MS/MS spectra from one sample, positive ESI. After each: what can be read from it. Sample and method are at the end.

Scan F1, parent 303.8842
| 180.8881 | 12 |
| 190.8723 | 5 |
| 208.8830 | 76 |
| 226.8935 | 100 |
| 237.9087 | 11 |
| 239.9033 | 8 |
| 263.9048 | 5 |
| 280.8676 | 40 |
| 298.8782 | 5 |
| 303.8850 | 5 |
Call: Likely inorganic or metal-containing ion. Confidence 0.80. RT = 357 s

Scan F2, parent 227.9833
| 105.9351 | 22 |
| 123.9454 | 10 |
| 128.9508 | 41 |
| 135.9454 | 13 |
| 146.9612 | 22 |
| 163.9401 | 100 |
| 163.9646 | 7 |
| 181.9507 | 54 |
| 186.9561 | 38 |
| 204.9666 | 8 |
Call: Likely inorganic or metal-containing ion. Confidence 0.80. RT = 323 s

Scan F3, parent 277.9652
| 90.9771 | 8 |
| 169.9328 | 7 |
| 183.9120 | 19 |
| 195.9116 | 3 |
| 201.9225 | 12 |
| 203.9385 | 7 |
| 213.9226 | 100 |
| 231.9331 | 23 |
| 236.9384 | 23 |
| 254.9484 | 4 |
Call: Likely inorganic or metal-containing ion. Confidence 0.80. RT = 335 s

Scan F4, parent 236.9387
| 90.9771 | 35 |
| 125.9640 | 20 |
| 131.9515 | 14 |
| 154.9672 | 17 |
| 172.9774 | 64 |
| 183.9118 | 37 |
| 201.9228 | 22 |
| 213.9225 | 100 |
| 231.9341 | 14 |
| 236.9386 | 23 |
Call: Likely inorganic or metal-containing ion. Confidence 0.80. RT = 326 s

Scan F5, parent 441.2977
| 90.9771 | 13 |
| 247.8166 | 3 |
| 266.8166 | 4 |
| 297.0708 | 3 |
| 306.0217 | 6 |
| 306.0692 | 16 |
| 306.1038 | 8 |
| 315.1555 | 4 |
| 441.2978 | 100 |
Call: Tentative composition C26H42NaO4+. This scan alone may not settle the call. RT = 337 s

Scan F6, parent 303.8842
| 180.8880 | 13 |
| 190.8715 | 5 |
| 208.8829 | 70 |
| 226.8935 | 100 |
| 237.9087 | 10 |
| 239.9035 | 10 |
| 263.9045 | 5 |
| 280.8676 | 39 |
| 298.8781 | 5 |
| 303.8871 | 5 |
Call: Likely inorganic or metal-containing ion. Confidence 0.80. RT = 347 s

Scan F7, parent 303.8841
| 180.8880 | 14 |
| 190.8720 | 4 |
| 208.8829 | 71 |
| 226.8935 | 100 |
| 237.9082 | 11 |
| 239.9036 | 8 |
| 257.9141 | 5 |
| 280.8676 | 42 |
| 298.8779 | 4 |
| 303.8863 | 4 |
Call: Likely inorganic or metal-containing ion. Confidence 0.80. RT = 336 s

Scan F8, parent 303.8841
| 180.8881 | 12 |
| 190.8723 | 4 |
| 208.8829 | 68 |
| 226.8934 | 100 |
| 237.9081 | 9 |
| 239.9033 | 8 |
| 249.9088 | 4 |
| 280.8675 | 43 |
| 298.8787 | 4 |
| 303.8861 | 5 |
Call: Likely inorganic or metal-containing ion. Confidence 0.80. RT = 331 s

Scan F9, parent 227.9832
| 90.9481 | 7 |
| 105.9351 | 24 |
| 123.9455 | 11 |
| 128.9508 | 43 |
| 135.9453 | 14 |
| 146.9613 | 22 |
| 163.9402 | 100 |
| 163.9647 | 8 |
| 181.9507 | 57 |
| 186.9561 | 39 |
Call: Likely inorganic or metal-containing ion. Confidence 0.80. RT = 334 s

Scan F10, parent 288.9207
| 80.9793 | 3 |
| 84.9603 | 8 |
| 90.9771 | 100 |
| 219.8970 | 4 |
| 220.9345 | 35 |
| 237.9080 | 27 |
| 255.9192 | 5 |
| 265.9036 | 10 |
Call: Likely inorganic or metal-containing ion. Confidence 0.80. RT = 332 s

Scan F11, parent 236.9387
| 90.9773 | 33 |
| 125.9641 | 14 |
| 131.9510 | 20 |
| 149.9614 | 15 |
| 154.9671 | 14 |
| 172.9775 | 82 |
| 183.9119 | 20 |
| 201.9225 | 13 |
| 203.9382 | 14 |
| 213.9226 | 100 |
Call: Likely inorganic or metal-containing ion. Confidence 0.80. RT = 346 s

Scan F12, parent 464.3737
| 85.1017 | 49 | C6H13+
| 149.0234 | 100 | C8H5O3+
| 199.1495 | 6 |
| 264.9482 | 6 |
| 305.9915 | 5 |
| 306.0441 | 19 |
| 306.0827 | 17 |
| 306.1093 | 10 |
| 345.8073 | 4 |
Call: C28H50NO4+; most likely C28H46O4 as [M+NH4]+. No structure assigned. Confidence 0.76. RT = 337 s.
Possible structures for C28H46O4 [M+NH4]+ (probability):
  Didecyl phthalate, CCCCCCCCCCOC(=O)c1ccccc1C(=O)OCCCCCCCCCC (0.30)
  none of these (0.70)

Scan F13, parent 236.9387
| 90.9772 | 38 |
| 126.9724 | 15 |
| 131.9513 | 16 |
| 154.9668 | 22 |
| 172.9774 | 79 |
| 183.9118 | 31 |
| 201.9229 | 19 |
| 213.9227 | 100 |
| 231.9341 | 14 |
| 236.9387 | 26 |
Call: Likely inorganic or metal-containing ion. Confidence 0.80. RT = 341 s

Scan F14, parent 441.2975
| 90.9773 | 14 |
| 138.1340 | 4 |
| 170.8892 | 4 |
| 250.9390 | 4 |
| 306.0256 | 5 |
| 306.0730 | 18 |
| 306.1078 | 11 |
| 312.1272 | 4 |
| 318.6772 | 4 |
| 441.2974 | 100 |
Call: Tentative composition C26H42NaO4+. This scan alone may not settle the call. RT = 342 s

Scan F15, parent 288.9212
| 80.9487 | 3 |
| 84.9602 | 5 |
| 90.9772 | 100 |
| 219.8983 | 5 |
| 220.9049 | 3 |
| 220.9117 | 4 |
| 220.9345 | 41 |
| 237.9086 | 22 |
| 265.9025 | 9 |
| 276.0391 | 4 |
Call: Likely inorganic or metal-containing ion. Confidence 0.80. RT = 353 s

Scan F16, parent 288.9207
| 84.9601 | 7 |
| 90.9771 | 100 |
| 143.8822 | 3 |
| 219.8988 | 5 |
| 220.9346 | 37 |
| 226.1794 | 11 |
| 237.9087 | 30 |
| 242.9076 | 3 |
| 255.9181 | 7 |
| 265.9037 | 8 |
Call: Likely inorganic or metal-containing ion. Confidence 0.80. RT = 322 s

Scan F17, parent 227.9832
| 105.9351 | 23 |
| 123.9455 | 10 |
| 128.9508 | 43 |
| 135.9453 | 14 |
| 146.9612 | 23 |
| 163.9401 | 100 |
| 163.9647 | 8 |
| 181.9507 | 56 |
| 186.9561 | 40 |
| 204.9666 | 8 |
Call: Likely inorganic or metal-containing ion. Confidence 0.80. RT = 339 s

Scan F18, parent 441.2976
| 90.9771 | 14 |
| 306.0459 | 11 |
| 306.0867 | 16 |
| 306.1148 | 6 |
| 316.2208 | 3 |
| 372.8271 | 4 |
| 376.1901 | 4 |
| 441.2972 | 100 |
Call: Tentative composition C26H42NaO4+. This scan alone may not settle the call. RT = 347 s

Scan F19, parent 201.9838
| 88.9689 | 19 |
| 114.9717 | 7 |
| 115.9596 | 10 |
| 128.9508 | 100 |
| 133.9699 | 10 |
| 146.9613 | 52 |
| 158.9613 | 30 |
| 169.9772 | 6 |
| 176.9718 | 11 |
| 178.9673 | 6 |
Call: Likely inorganic or metal-containing ion. Confidence 0.80. RT = 351 s

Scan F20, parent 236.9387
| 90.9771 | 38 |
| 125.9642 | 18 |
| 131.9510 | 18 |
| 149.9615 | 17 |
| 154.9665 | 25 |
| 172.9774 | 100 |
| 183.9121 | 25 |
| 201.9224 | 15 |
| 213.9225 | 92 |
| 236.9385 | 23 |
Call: Likely inorganic or metal-containing ion. Confidence 0.80. RT = 356 s

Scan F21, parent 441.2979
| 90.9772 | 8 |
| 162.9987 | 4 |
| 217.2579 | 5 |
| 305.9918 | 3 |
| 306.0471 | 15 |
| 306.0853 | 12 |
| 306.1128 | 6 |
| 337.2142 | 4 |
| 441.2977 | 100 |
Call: Tentative composition C26H42NaO4+. This scan alone may not settle the call. RT = 357 s

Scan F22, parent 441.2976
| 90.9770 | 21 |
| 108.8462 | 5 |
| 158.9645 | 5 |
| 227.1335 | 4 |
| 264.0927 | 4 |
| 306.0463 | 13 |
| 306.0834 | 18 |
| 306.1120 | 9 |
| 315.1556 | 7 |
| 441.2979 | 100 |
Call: Tentative composition C26H42NaO4+. This scan alone may not settle the call. RT = 327 s

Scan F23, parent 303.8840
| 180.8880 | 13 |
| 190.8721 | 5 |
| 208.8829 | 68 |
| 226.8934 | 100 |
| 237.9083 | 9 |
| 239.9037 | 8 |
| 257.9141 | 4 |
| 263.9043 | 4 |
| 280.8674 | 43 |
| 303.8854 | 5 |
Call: Likely inorganic or metal-containing ion. Confidence 0.80. RT = 341 s

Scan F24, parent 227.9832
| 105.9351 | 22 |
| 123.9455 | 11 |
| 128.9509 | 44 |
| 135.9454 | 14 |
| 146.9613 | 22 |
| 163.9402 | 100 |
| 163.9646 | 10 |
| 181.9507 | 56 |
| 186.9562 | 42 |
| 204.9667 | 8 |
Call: Likely inorganic or metal-containing ion. Confidence 0.80. RT = 354 s

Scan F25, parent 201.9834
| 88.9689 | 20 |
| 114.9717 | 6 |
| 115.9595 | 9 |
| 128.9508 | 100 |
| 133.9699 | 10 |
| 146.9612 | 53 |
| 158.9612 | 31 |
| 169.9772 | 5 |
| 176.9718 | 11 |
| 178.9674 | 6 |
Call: Likely inorganic or metal-containing ion. Confidence 0.80. RT = 344 s

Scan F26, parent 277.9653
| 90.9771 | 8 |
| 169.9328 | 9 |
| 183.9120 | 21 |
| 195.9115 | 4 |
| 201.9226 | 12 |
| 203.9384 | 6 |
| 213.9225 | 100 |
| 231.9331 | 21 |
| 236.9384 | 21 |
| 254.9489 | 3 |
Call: Likely inorganic or metal-containing ion. Confidence 0.80. RT = 325 s

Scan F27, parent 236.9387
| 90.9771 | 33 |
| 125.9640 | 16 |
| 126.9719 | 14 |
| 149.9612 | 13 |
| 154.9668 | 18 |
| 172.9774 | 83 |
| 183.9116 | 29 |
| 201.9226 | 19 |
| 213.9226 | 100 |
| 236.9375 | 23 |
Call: Likely inorganic or metal-containing ion. Confidence 0.80. RT = 336 s

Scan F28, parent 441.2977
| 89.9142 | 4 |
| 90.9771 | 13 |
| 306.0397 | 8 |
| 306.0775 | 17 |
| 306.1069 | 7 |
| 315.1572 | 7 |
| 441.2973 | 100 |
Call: Tentative composition C26H42NaO4+. This scan alone may not settle the call. RT = 332 s

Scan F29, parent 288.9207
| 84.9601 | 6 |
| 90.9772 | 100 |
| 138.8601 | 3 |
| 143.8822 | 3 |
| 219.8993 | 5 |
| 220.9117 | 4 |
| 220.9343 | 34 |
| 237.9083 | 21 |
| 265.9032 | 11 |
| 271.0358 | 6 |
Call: Likely inorganic or metal-containing ion. Confidence 0.80. RT = 338 s

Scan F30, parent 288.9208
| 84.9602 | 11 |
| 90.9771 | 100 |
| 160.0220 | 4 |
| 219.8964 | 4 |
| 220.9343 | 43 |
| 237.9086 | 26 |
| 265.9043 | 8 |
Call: Likely inorganic or metal-containing ion. Confidence 0.80. RT = 348 s

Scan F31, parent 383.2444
| 91.0547 | 42 | C7H7+ benzyl/tropylium
| 100.1125 | 3 |
| 108.0811 | 23 | C7H10N+ (*NCc1ccccc1)
| 117.1387 | 3 |
| 126.0914 | 4 | C7H12NO+
| 143.1178 | 100 | C7H15N2O+
| 250.1910 | 16 | C14H24N3O+ (*NCCCCCCNC(=O)NCc1ccccc1)
| 276.1702 | 34 | C15H22N3O2+ (*C(=O)NCCCCCCNC(=O)NCc1ccccc1)
| 306.0610 | 3 |
| 383.2435 | 5 | C22H31N4O2+ precursor
Call: [M+H]+ of C22H30N4O2, probably 1-benzyl-3-[6-(benzylcarbamoylamino)hexyl]urea, O=C(NCCCCCCNC(=O)NCc1ccccc1)NCc1ccccc1. Likely class: Benzene and substituted derivatives. Confidence 0.74. RT = 341 s.
Possible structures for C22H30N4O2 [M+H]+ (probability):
  1-benzyl-3-[6-(benzylcarbamoylamino)hexyl]urea, O=C(NCCCCCCNC(=O)NCc1ccccc1)NCc1ccccc1 (0.74)
  none of these (0.26)

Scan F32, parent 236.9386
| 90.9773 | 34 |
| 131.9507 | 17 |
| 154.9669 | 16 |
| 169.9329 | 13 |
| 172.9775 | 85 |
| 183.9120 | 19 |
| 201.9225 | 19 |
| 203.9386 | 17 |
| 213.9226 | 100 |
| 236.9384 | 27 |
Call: Likely inorganic or metal-containing ion. Confidence 0.80. RT = 331 s

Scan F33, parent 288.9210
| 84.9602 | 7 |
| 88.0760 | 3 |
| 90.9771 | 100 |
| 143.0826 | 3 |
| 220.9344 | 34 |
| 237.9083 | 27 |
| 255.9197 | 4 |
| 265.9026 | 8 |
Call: Likely inorganic or metal-containing ion. Confidence 0.80. RT = 327 s

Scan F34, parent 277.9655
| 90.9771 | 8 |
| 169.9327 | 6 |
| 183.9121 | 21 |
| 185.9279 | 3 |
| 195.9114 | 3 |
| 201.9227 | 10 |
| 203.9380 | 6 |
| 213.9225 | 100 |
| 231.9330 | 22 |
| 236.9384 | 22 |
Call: Likely inorganic or metal-containing ion. Confidence 0.80. RT = 342 s

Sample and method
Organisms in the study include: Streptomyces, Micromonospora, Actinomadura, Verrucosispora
MS platform: Q Exactive
Preparation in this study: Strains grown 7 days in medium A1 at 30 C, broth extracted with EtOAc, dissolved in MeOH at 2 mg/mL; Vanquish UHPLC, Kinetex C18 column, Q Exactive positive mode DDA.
Extract: ethyl acetate
Medium: medium A1
Method: Q Exactive, C18, positive mode
Material: bacterial culture crude extract
Time: 7 days
Strain: PTE-079
Title: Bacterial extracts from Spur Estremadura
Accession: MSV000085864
